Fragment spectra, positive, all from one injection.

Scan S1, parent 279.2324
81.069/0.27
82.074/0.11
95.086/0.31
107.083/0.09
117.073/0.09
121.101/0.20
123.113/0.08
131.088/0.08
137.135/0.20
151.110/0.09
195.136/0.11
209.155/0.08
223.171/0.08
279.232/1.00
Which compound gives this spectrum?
The ion is C18H31O2+. Observed at 5.7 min.

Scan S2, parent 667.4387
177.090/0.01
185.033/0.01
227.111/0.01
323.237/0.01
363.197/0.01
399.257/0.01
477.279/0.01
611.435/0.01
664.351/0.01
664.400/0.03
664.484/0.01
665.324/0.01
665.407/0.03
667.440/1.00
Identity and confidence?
No annotation. Observed at 5.7 min.

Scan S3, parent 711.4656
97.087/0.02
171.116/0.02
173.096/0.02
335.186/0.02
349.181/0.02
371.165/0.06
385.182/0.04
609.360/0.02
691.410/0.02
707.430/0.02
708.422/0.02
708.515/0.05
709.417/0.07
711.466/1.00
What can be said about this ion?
Fragments with one fitting formula: 171.116 C13H15+. Observed at 5.8 min.
